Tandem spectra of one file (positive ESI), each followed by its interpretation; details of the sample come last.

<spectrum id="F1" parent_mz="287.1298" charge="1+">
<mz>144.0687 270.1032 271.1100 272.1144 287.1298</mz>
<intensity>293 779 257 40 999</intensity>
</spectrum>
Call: Ion formula probably C18H15N4+. Confidence 0.67. tR 641 s.
Structure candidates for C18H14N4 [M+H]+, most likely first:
  Nc1ccc(-c2ccc(N)c3cccnc23)c2ncccc12 (in silico), p=0.11
  none of these, p=0.89
Assigned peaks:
  287.1298 C18H15N4+ precursor
  270.1032 C18H12N3+ (loss of NH3)
  144.0687 C9H8N2+•

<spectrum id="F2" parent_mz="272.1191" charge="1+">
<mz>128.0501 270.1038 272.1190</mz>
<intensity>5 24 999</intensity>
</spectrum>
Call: Likely formula C18H13N3 ([M+H]+, ion C18H14N3+). tR 657 s.

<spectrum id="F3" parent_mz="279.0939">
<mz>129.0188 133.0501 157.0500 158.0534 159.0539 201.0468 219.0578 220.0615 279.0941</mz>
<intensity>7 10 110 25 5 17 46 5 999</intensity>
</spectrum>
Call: Ion formula probably C18H16OP+. tR 658 s.

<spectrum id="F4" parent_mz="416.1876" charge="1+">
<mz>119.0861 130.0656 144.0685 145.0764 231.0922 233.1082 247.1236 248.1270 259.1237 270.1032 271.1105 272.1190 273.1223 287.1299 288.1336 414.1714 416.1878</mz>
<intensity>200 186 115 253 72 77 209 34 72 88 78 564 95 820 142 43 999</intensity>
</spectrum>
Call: Low-mass fragments fit 145.0764 C9H9N2+, 130.0656 C9H8N+, 119.0861 C9H11+. tR 666 s.

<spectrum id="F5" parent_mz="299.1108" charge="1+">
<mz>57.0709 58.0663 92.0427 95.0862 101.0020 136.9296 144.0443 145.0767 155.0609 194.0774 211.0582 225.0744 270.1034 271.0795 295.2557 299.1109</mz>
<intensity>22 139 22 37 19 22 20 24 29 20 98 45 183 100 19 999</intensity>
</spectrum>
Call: Ion formula C12H20NaO7+; adduct and structure open. A better scan would help confirm this. tR 669 s.

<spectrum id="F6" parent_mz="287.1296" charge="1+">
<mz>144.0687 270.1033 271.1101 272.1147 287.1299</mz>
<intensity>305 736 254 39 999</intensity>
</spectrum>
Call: Ion formula probably C18H15N4+. Confidence 0.67. tR 652 s.
Structure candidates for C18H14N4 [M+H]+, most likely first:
  Nc1ccc(-c2ccc(N)c3cccnc23)c2ncccc12 (in silico), p=0.11
  none of these, p=0.89
Assigned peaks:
  287.1299 C18H15N4+ precursor
  270.1033 C18H12N3+ (loss of NH3)
  144.0687 C9H8N2+•

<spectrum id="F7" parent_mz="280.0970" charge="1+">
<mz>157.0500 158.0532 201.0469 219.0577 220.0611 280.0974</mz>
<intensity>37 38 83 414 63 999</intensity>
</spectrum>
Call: Ion formula probably C18H16OP+. What was isolated is the M+1 isotope of that ion. tR 645 s.

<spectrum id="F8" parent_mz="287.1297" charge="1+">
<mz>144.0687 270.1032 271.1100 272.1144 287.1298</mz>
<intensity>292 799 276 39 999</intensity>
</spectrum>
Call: Ion formula probably C18H15N4+. Confidence 0.67. tR 620 s.
Structure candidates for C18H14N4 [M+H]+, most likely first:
  Nc1ccc(-c2ccc(N)c3cccnc23)c2ncccc12 (in silico), p=0.11
  none of these, p=0.89
Assigned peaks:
  287.1298 C18H15N4+ precursor
  270.1032 C18H12N3+ (loss of NH3)
  144.0687 C9H8N2+•

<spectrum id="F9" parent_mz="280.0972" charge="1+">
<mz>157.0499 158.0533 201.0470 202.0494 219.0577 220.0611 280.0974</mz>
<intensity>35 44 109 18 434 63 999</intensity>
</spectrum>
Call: Ion formula probably C18H16OP+. What was isolated is the M+1 isotope of that ion. tR 613 s.

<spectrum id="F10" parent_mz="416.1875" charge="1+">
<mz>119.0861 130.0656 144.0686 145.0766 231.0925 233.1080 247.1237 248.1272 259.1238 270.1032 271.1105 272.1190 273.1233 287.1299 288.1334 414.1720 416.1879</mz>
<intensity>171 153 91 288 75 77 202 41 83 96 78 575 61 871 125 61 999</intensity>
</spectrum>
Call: Low-mass fragments fit 145.0766 C9H9N2+, 130.0656 C9H8N+, 119.0861 C9H11+. tR 655 s.

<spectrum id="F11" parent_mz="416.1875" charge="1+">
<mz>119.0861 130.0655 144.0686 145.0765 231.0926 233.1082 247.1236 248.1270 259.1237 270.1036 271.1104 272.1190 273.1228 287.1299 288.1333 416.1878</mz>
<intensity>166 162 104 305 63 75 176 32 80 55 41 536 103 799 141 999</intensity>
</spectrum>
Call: Low-mass fragments fit 145.0765 C9H9N2+, 130.0655 C9H8N+, 119.0861 C9H11+. tR 612 s.

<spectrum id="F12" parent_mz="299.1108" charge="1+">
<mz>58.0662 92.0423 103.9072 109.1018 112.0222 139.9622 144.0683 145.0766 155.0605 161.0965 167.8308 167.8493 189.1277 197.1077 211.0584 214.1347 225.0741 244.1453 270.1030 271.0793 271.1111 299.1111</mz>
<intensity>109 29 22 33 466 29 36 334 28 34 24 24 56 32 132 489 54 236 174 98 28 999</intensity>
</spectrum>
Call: Ion formula C12H20NaO7+; adduct and structure open. Some main peaks are unassigned, so the spectrum may be mixed. tR 658 s.

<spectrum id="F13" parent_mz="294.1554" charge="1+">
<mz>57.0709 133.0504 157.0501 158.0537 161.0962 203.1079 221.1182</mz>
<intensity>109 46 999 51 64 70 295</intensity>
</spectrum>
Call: [M+NH4]+ of C12H20O7, probably Triethyl citrate, CCOC(=O)CC(O)(CC(=O)OCC)C(=O)OCC. Class: Carboxylic acids and derivatives. Confidence 0.88. tR 657 s.
Structure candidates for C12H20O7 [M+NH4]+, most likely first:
  Triethyl citrate, CCOC(=O)CC(O)(CC(=O)OCC)C(=O)OCC, p=0.88
  none of these, p=0.12
Assigned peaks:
  161.0962 C11H13O+
  133.0504 C5H9O4+
  57.0709 C4H9+

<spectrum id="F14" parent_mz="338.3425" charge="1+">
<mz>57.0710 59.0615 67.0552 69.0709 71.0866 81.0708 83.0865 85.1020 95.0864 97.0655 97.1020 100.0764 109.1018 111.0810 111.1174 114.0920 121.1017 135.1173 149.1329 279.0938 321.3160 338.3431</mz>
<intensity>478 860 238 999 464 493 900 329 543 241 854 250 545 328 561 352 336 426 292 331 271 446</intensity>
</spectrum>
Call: Likely formula C22H43NO ([M+H]+, ion C22H44NO+). Confidence 0.78. tR 642 s.
Assigned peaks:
  338.3431 C22H44NO+ precursor
  321.3160 C22H41O+ (loss of NH3)
  149.1329 C11H17+
  135.1173 C10H15+
  121.1017 C9H13+
  114.0920 C6H12NO+
  111.1174 C8H15+
  111.0810 C7H11O+
  109.1018 C8H13+
  100.0764 C5H10NO+
  97.1020 C7H13+
  97.0655 C6H9O+
  95.0864 C7H11+
  85.1020 C6H13+
  83.0865 C6H11+
  81.0708 C6H9+
  71.0866 C5H11+
  69.0709 C5H9+
  67.0552 C5H7+
  57.0710 C4H9+

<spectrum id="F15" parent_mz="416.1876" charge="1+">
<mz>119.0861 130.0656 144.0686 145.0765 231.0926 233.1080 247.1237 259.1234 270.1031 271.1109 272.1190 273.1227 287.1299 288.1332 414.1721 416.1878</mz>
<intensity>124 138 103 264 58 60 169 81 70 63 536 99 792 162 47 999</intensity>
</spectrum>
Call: Low-mass fragments fit 145.0765 C9H9N2+, 130.0656 C9H8N+, 119.0861 C9H11+. tR 633 s.

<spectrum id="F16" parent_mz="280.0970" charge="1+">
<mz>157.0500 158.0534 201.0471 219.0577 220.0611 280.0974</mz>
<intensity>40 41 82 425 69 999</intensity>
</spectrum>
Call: Ion formula probably C18H16OP+. What was isolated is the M+1 isotope of that ion. tR 667 s.

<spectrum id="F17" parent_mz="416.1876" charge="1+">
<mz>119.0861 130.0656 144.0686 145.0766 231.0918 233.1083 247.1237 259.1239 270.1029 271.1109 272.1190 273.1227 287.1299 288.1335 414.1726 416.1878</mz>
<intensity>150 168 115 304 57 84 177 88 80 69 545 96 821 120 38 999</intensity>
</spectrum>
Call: Low-mass fragments fit 145.0766 C9H9N2+, 130.0656 C9H8N+, 119.0861 C9H11+. tR 644 s.

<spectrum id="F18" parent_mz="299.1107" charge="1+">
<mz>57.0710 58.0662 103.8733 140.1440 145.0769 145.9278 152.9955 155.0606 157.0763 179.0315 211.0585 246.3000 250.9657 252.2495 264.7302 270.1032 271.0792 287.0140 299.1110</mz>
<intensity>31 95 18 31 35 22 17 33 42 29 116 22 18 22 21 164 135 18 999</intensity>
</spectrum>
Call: Ion formula C12H20NaO7+; adduct and structure open. A better scan would help confirm this. tR 614 s.

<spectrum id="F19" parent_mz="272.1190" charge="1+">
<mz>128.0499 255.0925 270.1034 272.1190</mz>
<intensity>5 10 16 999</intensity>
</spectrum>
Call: Ion formula C18H14N3+; adduct and structure open. tR 646 s.

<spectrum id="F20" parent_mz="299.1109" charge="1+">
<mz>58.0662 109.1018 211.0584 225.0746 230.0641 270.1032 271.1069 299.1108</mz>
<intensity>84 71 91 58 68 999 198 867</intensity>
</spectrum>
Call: Ion formula C12H20NaO7+; adduct and structure open. tR 636 s.

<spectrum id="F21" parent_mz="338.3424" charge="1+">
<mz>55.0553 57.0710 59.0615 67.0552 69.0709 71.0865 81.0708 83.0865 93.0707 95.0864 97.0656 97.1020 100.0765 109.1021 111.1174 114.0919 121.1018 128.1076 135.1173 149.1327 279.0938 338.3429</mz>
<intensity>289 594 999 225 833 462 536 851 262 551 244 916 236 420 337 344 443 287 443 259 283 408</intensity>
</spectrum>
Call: Likely formula C22H43NO ([M+H]+, ion C22H44NO+). Confidence 0.78. tR 666 s.
Assigned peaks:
  338.3429 C22H44NO+ precursor
  149.1327 C11H17+
  135.1173 C10H15+
  128.1076 C7H14NO+
  121.1018 C9H13+
  114.0919 C6H12NO+
  111.1174 C8H15+
  109.1021 C8H13+
  100.0765 C5H10NO+
  97.1020 C7H13+
  97.0656 C6H9O+
  95.0864 C7H11+
  93.0707 C7H9+
  83.0865 C6H11+
  81.0708 C6H9+
  71.0865 C5H11+
  69.0709 C5H9+
  67.0552 C5H7+
  57.0710 C4H9+
  55.0553 C4H7+

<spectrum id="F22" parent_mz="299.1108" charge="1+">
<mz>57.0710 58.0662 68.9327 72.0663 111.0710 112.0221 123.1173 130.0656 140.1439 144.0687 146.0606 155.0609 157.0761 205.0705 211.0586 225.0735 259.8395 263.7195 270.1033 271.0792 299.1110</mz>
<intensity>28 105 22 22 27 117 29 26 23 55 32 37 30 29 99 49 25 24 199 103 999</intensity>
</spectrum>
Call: Ion formula probably C12H20NaO7+. A better scan would help confirm this. tR 625 s.

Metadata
Source: Homo sapiens
MS platform: Q Exactive
Material: cultured cells
Time: 0.16 h
Treatment: Acetate
Project: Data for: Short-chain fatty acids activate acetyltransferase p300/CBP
